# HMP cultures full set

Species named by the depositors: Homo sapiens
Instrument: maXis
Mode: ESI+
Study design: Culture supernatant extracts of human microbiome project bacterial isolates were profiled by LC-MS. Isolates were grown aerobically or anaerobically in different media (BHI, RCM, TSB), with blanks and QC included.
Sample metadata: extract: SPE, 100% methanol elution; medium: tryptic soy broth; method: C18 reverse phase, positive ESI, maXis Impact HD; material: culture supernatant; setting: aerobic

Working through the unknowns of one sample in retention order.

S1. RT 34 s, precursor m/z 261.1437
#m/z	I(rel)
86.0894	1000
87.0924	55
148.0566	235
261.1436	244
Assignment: Best ion formula, uncertain: C11H21N2O5+. This scan alone may not settle the call. Much of the strong signal is not assigned to this ion.

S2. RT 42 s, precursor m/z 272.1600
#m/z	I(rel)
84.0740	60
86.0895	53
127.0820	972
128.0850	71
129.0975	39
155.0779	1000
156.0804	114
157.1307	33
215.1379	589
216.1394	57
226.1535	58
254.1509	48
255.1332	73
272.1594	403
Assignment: Best ion formula, uncertain: C12H22N3O4+. Much of the strong signal is not assigned to this ion.

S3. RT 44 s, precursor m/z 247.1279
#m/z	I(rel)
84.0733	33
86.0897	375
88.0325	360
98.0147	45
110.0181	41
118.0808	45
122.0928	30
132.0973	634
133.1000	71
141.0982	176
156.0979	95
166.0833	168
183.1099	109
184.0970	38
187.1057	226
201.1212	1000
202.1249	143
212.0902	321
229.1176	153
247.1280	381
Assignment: Ion C10H19N2O5+, likely [M+H]+ of C10H18N2O5; structure open.
Candidates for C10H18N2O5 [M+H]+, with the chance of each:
- aspartylleucine, CC(C)CC(NC(=O)C(N)CC(=O)O)C(=O)O 0.13
- Asp-Ile, CCC(C)C(NC(=O)C(N)CC(=O)O)C(=O)O 0.05
- not listed 0.82
Assigned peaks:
- 187.1057 C8H15N2O3+
- 201.1212 C9H17N2O3+
- 212.0902 C10H14NO4+
- 229.1176 C10H17N2O4+
- 247.1280 C10H19N2O5+ precursor

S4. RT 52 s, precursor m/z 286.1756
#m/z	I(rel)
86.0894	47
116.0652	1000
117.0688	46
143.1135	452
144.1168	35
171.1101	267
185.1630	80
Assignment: Ion C13H24N3O4+, likely [M+H]+ of C13H23N3O4; structure open. Much of the strong signal is not assigned to this ion.

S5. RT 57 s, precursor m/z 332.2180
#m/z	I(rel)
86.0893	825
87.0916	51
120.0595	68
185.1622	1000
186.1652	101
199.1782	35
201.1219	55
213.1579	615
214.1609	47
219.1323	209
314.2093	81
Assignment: Ion C15H30N3O5+, likely [M+H]+ of C15H29N3O5; structure open.

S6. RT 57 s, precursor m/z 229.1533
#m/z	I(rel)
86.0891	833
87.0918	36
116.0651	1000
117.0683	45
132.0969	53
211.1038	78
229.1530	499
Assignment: Best ion formula, uncertain: C11H21N2O3+. This scan alone may not settle the call. Much of the strong signal is not assigned to this ion.

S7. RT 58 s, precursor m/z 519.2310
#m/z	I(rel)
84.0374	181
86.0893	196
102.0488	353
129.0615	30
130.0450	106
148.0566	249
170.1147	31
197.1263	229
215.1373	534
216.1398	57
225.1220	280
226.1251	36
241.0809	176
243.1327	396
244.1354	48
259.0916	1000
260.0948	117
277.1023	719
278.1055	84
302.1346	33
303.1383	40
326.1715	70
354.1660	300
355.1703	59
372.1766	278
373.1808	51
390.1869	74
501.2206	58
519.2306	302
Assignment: Ion C21H35N4O11+, likely [M+H]+ of C21H34N4O11; structure open. This scan alone may not settle the call.
Candidates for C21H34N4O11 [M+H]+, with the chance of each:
- CC(C)CC(NC(=O)C(N)CCC(=O)O)C(=O)NC(CCC(=O)O)C(=O)NC(CCC(=O)O)C(=O)O (in silico) 0.11
- not listed 0.89
Assigned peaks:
- 197.1263 C10H17N2O2+
- 215.1373 C10H19N2O3+
- 225.1220 C11H17N2O3+
- 241.0809 C10H13N2O5+
- 243.1327 C11H19N2O4+
- 259.0916 C10H15N2O6+
- 277.1023 C10H17N2O7+
- 354.1660 C16H24N3O6+
- 372.1766 C16H26N3O7+
- 390.1869 C16H28N3O8+
- 501.2206 C21H33N4O10+
- 519.2306 C21H35N4O11+ precursor

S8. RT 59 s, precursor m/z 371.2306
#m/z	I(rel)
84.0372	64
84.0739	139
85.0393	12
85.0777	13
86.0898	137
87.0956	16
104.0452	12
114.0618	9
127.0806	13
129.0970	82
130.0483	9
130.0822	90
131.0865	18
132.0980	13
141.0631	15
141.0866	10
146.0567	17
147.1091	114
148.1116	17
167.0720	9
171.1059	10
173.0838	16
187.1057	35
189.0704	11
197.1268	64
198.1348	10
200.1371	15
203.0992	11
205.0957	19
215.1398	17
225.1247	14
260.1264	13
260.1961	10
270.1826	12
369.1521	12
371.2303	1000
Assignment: Best ion formula, uncertain: C17H31N4O5+. This scan alone may not settle the call.

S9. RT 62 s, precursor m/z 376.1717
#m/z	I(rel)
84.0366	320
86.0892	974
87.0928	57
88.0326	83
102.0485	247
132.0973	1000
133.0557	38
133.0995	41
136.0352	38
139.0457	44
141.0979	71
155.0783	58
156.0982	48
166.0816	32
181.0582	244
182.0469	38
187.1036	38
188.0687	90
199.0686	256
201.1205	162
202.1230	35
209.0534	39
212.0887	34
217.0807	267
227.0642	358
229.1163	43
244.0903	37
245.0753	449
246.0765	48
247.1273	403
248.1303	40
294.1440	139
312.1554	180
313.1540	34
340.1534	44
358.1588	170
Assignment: Ion C15H26N3O8+, likely [M+H]+ of C15H25N3O8; structure open.

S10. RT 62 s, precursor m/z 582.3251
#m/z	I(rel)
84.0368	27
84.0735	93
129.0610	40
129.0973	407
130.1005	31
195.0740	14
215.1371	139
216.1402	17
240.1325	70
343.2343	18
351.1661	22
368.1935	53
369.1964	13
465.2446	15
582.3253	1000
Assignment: Ion C26H44N7O8+, likely [M+H]+ of C26H43N7O8; structure open.

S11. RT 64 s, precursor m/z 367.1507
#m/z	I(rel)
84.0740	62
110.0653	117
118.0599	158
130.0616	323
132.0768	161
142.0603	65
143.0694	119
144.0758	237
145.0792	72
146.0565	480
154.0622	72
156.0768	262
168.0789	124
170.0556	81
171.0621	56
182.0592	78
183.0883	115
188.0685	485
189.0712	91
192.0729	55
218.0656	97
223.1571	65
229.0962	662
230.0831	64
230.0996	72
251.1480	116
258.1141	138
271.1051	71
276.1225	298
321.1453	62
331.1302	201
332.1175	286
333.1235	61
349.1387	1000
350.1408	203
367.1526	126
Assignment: Likely 1-beta-D-Glucopyranosyl-L-tryptophan, NC(Cc1cn(C2OC(CO)C(O)C(O)C2O)c2ccccc12)C(=O)O or a close isomer (C17H22N2O7, [M+H]+).
Candidates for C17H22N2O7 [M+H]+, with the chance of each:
- 1-beta-D-Glucopyranosyl-L-tryptophan, NC(Cc1cn(C2OC(CO)C(O)C(O)C2O)c2ccccc12)C(=O)O 0.19
- Tryptophan 2-C-mannoside, NC(Cc1c(C2OC(CO)C(O)C(O)C2O)[nH]c2ccccc12)C(=O)O 0.11
- not listed 0.70
Assigned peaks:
- 143.0694 C7H11O3+
- 168.0789 C9H12O3+•
- 182.0592 C12H8NO+
- 183.0883 C9H13NO3+•
- 218.0656 C8H12NO6+
- 229.0962 C13H13N2O2+
- 271.1051 C15H15N2O3+
- 276.1225 C15H18NO4+
- 321.1453 C16H21N2O5+
- 331.1302 C17H19N2O5+
- 349.1387 C17H21N2O6+
- 367.1526 C17H23N2O7+ precursor

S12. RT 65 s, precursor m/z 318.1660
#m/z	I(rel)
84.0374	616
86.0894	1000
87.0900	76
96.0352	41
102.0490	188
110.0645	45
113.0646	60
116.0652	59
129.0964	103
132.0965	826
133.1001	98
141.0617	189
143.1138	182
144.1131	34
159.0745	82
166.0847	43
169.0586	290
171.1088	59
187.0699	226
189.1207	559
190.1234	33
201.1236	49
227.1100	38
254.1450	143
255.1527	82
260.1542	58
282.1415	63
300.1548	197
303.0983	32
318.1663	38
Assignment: Best ion formula, uncertain: C13H24N3O6+.

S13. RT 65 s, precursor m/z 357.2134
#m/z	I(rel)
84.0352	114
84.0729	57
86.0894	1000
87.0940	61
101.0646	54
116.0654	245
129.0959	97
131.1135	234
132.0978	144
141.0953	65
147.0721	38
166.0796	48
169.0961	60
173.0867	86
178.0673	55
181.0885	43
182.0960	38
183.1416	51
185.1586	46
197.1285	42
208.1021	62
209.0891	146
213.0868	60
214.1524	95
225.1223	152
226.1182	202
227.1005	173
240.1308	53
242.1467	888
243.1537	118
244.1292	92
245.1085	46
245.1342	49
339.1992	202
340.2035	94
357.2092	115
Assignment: Best ion formula, uncertain: C16H29N4O5+. This scan alone may not settle the call. Much of the strong signal is not assigned to this ion.

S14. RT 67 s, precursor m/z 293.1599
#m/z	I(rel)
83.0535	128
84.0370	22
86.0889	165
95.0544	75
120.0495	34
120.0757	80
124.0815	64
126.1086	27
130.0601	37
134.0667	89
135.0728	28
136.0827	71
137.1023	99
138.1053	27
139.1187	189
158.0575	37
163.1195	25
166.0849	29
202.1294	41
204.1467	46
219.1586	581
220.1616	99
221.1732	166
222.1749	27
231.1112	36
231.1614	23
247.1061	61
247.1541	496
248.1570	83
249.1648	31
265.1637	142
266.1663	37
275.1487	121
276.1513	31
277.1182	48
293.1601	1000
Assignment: Losses from the precursor: H2O to 275.1487, CO to 265.1637, CH2O2 to 247.1541, C2H2O3 to 219.1586. No confident formula. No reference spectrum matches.

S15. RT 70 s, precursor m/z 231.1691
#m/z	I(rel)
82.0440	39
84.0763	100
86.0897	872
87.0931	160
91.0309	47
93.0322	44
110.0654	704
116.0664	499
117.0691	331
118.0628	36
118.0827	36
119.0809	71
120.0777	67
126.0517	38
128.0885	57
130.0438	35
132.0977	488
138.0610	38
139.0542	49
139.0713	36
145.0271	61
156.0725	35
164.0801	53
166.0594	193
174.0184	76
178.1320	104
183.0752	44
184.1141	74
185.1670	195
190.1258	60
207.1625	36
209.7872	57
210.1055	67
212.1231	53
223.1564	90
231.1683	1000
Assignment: Ion formula C11H23N2O3+; adduct and structure open. This scan alone may not settle the call. Much of the strong signal is not assigned to this ion.

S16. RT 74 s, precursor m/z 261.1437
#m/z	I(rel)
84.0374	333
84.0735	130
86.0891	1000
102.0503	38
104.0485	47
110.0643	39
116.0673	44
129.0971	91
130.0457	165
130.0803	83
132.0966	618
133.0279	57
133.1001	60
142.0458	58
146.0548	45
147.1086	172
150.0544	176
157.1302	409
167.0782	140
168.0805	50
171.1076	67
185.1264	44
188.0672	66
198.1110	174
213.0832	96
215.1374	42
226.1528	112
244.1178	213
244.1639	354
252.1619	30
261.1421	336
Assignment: Best ion formula, uncertain: C11H21N2O5+. This scan alone may not settle the call. Much of the strong signal is not assigned to this ion.
